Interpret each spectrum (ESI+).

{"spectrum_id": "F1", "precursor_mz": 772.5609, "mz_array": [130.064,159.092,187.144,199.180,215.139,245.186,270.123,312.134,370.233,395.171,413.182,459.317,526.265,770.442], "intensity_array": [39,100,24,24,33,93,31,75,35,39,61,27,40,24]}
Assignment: Best ion formula, uncertain: C42H74N7O6+. This scan alone may not settle the call. (p = 0.63). Observed at 8.5 min.
Structure candidates for C42H73N7O6 [M+H]+, most likely first: CNC(C(=O)NC(C(=O)N(C)C(C(=O)NC(C(=O)N(C)C(C(=O)N(C)C(C(=O)NCCc1ccccc1)C(C)C)C(C)C)C(C)C)C(C)C)C(C)C)C(C)C 8%; CC(C)C(N)C(=O)N(C)C(C(=O)NC(C(=O)N(C)C(C(=O)N(C)C(C(=O)N(C)C(C(=O)NCCc1ccccc1)C(C)C)C(C)C)C(C)C)C(C)C)C(C)C (in silico) 3%; none of these 89%
Peak formulas, by exact mass: 130.064 = C9H8N+; 159.092 = C10H11N2+; 187.144 = C9H19N2O2+; 199.180 = C11H23N2O+; 215.139 = C10H19N2O3+

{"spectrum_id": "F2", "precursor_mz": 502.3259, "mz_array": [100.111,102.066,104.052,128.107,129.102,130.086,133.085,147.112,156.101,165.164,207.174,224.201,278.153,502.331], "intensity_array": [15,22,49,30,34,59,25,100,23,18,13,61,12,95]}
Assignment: Ion C25H48N3O5S+, likely [M+H]+ of C25H47N3O5S; structure open. Class: Carboxylic acids and derivatives. (p = 0.81). Observed at 8.1 min.
Structure candidates for C25H47N3O5S [M+H]+, most likely first: CCCCC=CCCCCCC(O)CC(=O)NC(CCSC)C(=O)NC(CCCCN)C(=O)O (in silico) 10%; none of these 90%
Peak formulas, by exact mass: 100.111 = C6H14N+; 102.066 = C3H8N3O+; 104.052 = C4H10NS+; 128.107 = C7H14NO+; 129.102 = C6H13N2O+; 130.086 = C6H12NO2+; 147.112 = C6H15N2O2+; 156.101 = C8H14NO2+; 165.164 = C12H21+; 207.174 = C14H23O+; 224.201 = C14H26NO+; 278.153 = C11H24N3O3S+; 502.331 = precursor

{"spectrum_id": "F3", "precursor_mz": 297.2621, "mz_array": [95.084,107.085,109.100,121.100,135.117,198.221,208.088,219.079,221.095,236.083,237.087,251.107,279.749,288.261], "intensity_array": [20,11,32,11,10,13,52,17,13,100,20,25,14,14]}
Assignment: Not annotated. Observed at 8.0 min.

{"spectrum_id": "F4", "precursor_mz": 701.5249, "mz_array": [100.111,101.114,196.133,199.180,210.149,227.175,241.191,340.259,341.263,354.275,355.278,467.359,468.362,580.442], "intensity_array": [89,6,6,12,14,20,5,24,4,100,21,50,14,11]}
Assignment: [M+H]+ of C39H68N6O5; probably Rhabdopeptide 700.5, CNC(C(=O)N(C)C(CC(C)C)C(=O)N(C)C(C(=O)N(C)C(C(=O)N(C)C(C(=O)NCCc1ccccc1)C(C)C)C(C)C)C(C)C)C(C)C or a near isomer. Class: Carboxylic acids and derivatives. (p = 0.78). Observed at 8.4 min.
Peak formulas, by exact mass: 100.111 = C6H14N+; 196.133 = C11H18NO2+; 199.180 = C11H23N2O+; 210.149 = C12H20NO2+; 227.175 = C12H23N2O2+

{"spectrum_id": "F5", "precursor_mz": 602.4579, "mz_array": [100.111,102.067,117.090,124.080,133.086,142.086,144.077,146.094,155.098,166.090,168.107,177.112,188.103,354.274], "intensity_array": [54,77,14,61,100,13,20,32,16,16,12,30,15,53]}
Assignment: Ion C34H60N5O4+, likely [M+H]+ of C34H59N5O4; structure open. Class: Carboxylic acids and derivatives. (p = 0.96). Observed at 8.3 min.
Structure candidates for C34H59N5O4 [M+H]+, most likely first: CC(C)CC(N)C(=O)NC(CC(C)C)C(=O)N(C)C(CC(C)C)C(=O)N(C)C(CC(C)C)C(=O)NCCc1ccccc1 15%; none of these 85%
Peak formulas, by exact mass: 100.111 = C6H14N+; 102.067 = C3H8N3O+; 117.090 = C6H13O2+; 142.086 = C7H12NO2+; 144.077 = C5H10N3O2+; 188.103 = C7H14N3O3+

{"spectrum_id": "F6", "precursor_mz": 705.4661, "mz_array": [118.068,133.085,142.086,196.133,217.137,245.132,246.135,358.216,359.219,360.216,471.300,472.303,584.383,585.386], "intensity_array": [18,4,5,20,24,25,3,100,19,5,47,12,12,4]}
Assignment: [M+H]+ of C37H64N6O5S; a weak lead is CNC(C(=O)NC(C(=O)N(C)C(CCSC)C(=O)N(C)C(C(=O)N(C)C(C(=O)NCCc1ccccc1)C(C)C)C(C)C)C(C)C)C(C)C or something close to it. Class: Carboxylic acids and derivatives. (p = 0.51). Observed at 8.0 min.
Peak formulas, by exact mass: 118.068 = C5H12NS+; 142.086 = C7H12NO2+; 196.133 = C11H18NO2+; 217.137 = C10H21N2OS+

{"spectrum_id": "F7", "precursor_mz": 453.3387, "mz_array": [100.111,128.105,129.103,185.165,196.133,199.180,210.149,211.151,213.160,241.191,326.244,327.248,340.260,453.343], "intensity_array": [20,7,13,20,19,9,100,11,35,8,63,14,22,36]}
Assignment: Best ion formula, uncertain: C24H45N4O4+. (p = 0.55). Observed at 8.2 min.
Peak formulas, by exact mass: 100.111 = C6H14N+; 129.103 = C6H13N2O+; 185.165 = C10H21N2O+; 196.133 = C11H18NO2+; 199.180 = C11H23N2O+; 210.149 = C12H20NO2+; 213.160 = C11H21N2O2+; 241.191 = C13H25N2O2+; 453.343 = precursor

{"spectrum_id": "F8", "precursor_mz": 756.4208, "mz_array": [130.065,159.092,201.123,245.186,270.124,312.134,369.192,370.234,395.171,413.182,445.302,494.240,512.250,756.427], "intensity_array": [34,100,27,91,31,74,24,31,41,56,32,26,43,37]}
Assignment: [M+H]+ of C38H57N7O9; a weak lead is CCC(C)C1NC(=O)C(C(C)C)NC(=O)C(C(C)O)NC(=O)C(Cc2c[nH]c3ccccc23)NC(=O)C(NC(C)=O)C(C)OC(=O)C(CC(C)C)NC1=O or something close to it. Class: Peptidomimetics. (p = 0.52). Observed at 8.1 min.
Structure candidates for C38H57N7O9 [M+H]+, most likely first: CCC(C)C1NC(=O)C(C(C)C)NC(=O)C(C(C)O)NC(=O)C(Cc2c[nH]c3ccccc23)NC(=O)C(NC(C)=O)C(C)OC(=O)C(CC(C)C)NC1=O 38%; none of these 62%
Peak formulas, by exact mass: 130.065 = C9H8N+; 159.092 = C10H11N2+; 201.123 = C9H17N2O3+; 512.250 = C26H34N5O6+; 756.427 = precursor

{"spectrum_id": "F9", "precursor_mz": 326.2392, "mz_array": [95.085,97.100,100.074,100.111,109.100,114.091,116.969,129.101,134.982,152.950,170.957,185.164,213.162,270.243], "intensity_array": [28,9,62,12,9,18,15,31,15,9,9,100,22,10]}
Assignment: Fragments with one fitting formula: 100.111 C6H14N+, 97.100 C7H13+. Observed at 8.3 min.

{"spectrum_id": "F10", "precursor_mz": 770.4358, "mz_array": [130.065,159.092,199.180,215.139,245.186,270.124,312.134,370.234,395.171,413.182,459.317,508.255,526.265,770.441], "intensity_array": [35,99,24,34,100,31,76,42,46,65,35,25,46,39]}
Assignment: Ion C39H60N7O9+, likely [M+H]+ of C39H59N7O9; structure open. (p = 0.71). Observed at 8.6 min.
Peak formulas, by exact mass: 130.065 = C9H8N+; 159.092 = C10H11N2+; 199.180 = C11H23N2O+; 215.139 = C10H19N2O3+; 526.265 = C27H36N5O6+; 770.441 = precursor

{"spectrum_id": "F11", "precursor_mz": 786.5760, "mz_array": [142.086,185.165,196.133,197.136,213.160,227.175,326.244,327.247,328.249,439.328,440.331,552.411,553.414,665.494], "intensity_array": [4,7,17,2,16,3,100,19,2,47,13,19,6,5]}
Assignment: [M+H]+ of C43H75N7O6; a weak lead is CNC(C(=O)NC(C(=O)N(C)C(C(=O)N(C)C(C(=O)N(C)C(C(=O)N(C)C(C(=O)NCCc1ccccc1)C(C)C)C(C)C)C(C)C)C(C)C)C(C)C)C(C)C or something close to it. Class: Carboxylic acids and derivatives. (p = 0.51). Observed at 8.5 min.
Structure candidates for C43H75N7O6 [M+H]+, most likely first: CNC(C(=O)NC(C(=O)N(C)C(C(=O)N(C)C(C(=O)N(C)C(C(=O)N(C)C(C(=O)NCCc1ccccc1)C(C)C)C(C)C)C(C)C)C(C)C)C(C)C)C(C)C 33%; CC(C)C(N)C(=O)N(C)C(C(=O)N(C)C(C(=O)N(C)C(C(=O)N(C)C(C(=O)N(C)C(C(=O)NCCc1ccccc1)C(C)C)C(C)C)C(C)C)C(C)C)C(C)C (in silico) 4%; none of these 63%
Peak formulas, by exact mass: 142.086 = C7H12NO2+; 185.165 = C10H21N2O+; 196.133 = C11H18NO2+; 213.160 = C11H21N2O2+

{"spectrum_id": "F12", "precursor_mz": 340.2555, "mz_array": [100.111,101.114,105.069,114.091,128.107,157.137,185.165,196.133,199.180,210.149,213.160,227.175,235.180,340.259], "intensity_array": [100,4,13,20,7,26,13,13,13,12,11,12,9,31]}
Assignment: Fragments with one fitting formula: 100.111 C6H14N+. Ranked ion formulas (unconfirmed): C18H34N3O3+, score 0.17. Observed at 8.2 min.

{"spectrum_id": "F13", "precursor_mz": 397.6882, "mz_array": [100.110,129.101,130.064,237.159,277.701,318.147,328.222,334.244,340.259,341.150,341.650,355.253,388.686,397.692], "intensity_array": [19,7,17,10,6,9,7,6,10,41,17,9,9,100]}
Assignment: Fragments with one fitting formula: 100.110 C6H14N+. Observed at 8.2 min.

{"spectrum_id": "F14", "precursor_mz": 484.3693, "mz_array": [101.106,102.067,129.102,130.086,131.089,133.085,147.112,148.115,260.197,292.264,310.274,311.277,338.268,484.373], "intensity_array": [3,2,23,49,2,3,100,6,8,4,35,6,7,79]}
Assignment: Ion C26H50N3O5+, likely [M+H]+ of C26H49N3O5; structure open. (p = 0.85). Observed at 8.3 min.
Peak formulas, by exact mass: 129.102 = C6H13N2O+; 130.086 = C6H12NO2+; 147.112 = C6H15N2O2+; 310.274 = C19H36NO2+; 338.268 = C20H36NO3+; 484.373 = precursor

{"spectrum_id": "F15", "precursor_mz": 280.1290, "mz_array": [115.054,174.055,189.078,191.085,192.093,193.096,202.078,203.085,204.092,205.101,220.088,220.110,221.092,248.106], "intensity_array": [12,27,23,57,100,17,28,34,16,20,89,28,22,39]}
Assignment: Reads as calcium adduct ion (CaC12H25O3Na+). (p = 0.56). Observed at 8.3 min.

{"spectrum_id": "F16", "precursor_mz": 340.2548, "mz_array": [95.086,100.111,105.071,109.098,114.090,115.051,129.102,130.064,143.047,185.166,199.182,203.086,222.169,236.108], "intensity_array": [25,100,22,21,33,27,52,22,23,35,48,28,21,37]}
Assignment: Fragments with one fitting formula: 100.111 C6H14N+, 95.086 C7H11+. Observed at 8.5 min.

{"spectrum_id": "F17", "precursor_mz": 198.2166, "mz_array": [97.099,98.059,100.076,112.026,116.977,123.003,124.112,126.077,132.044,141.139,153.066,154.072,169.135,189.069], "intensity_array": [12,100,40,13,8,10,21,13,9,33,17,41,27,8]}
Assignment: Not annotated. Observed at 8.1 min.

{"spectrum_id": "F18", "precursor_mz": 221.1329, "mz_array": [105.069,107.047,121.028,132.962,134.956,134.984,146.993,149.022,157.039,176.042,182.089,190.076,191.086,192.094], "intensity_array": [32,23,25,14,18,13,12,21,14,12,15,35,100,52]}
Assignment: Ranked ion formulas (unconfirmed): C17H17+, score 0.48. Observed at 8.6 min.

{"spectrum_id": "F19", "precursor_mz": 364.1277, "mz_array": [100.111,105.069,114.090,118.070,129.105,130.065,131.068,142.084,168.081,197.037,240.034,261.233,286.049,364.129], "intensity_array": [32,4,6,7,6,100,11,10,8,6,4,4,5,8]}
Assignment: Fragments with one fitting formula: 100.111 C6H14N+. Ranked ion formulas (unconfirmed): C20H18N3O4+, score 0.32. Observed at 8.7 min.

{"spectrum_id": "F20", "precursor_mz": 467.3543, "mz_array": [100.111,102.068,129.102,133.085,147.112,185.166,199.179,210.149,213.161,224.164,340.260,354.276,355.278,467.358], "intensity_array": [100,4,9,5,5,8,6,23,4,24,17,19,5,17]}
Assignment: Best ion formula, uncertain: C25H47N4O4+. (p = 0.65). Observed at 8.4 min.
Peak formulas, by exact mass: 100.111 = C6H14N+; 129.102 = C6H13N2O+; 147.112 = C6H15N2O2+; 185.166 = C10H21N2O+; 199.179 = C11H23N2O+; 210.149 = C12H20NO2+; 213.161 = C16H21+; 224.164 = C13H22NO2+; 467.358 = precursor

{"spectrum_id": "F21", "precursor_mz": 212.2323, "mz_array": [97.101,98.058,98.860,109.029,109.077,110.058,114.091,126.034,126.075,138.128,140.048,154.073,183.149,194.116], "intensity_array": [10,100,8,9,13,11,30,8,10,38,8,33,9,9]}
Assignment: Unassigned. Observed at 8.6 min.

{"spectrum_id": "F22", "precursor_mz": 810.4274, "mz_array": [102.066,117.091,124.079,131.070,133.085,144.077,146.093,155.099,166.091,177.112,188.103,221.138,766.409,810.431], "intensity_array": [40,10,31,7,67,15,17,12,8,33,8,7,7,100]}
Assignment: Best ion formula, uncertain: C39H61N7NaO10+. This ion alone may not settle the call. (p = 0.63). Observed at 8.1 min.
Peak formulas, by exact mass: 102.066 = C3H8N3O+; 117.091 = C6H13O2+; 131.070 = C6H11O3+; 810.431 = precursor

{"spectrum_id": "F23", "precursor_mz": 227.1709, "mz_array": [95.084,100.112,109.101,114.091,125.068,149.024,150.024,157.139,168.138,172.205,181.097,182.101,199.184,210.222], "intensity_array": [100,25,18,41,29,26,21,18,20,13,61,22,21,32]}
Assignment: Fragments with one fitting formula: 100.112 C6H14N+. Observed at 8.2 min.

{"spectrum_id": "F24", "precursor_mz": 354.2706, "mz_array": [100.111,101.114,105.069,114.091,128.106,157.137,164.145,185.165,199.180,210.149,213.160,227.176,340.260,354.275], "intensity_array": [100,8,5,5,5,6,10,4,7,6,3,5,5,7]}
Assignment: Fragments with one fitting formula: 100.111 C6H14N+. Ranked ion formulas (unconfirmed): C19H36N3O3+, score 0.10. Observed at 8.4 min.

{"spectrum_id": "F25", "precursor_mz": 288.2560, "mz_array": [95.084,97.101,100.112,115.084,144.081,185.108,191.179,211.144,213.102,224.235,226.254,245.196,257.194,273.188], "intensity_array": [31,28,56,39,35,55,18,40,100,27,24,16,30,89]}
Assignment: Fragments with one fitting formula: 100.112 C6H14N+, 97.101 C7H13+. Observed at 8.1 min.

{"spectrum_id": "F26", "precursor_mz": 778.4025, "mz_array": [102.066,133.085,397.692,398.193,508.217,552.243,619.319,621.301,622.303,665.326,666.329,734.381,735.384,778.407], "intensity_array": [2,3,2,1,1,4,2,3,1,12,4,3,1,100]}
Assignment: Best ion formula, uncertain: C38H57N7NaO9+. (p = 0.59). Observed at 8.2 min.
Peak formulas, by exact mass: 102.066 = C3H8N3O+; 778.407 = precursor

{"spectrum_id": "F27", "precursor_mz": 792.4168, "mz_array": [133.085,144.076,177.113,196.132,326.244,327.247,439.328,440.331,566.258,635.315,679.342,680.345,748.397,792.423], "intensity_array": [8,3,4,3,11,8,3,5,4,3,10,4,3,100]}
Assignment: Best ion formula, uncertain: C39H59N7NaO9+. This ion alone may not settle the call. (p = 0.67). Observed at 8.6 min.
Peak formulas, by exact mass: 196.132 = C11H18NO2+; 792.423 = precursor

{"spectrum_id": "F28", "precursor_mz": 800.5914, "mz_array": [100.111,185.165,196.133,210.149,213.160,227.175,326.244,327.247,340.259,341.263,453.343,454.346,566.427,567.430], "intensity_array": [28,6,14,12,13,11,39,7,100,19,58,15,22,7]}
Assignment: Ion C44H78N7O6+, likely [M+H]+ of C44H77N7O6; structure open. (p = 0.76). Observed at 8.7 min.
Structure candidates for C44H77N7O6 [M+H]+, most likely first: Rhabdopeptide 5, CNC(CC(C)C)C(=O)N(C)C(C(=O)NC(C(=O)N(C)C(C(=O)N(C)C(C(=O)N(C)C(C(=O)NCCc1ccccc1)C(C)C)C(C)C)C(C)C)C(C)C)C(C)C 15%; CNC(CC(C)C)C(=O)NC(C(=O)N(C)C(C(=O)N(C)C(C(=O)N(C)C(C(=O)N(C)C(C(=O)NCCc1ccccc1)C(C)C)C(C)C)C(C)C)C(C)C)C(C)C 5%; CC(C)C(NC(=O)C(C(C)C)N(C)C)C(=O)N(C)C(C(=O)N(C)C(C(=O)N(C)C(C(=O)N(C)C(C(=O)NCCc1ccccc1)C(C)C)C(C)C)C(C)C)C(C)C (in silico) 5%; none of these 75%
Peak formulas, by exact mass: 100.111 = C6H14N+; 185.165 = C10H21N2O+; 196.133 = C11H18NO2+; 210.149 = C12H20NO2+; 213.160 = C11H21N2O2+; 227.175 = C12H23N2O2+

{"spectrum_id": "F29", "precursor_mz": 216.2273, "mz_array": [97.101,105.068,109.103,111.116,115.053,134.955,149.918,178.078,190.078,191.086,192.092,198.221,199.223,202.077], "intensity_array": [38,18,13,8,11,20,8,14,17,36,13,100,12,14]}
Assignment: Unassigned. Observed at 8.1 min.

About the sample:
Organism or sample type: Photorhabdus or Xenorhabdus
MS platform: impact
Preparation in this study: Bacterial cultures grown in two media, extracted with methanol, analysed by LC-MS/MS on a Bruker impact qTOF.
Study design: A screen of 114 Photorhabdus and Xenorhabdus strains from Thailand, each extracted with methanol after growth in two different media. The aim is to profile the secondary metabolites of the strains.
Extract: methanol
Material: bacterial culture extract
Method: Bruker impact qTOF LC-MS/MS
Title: PhotoXeno Thai screen
Keywords: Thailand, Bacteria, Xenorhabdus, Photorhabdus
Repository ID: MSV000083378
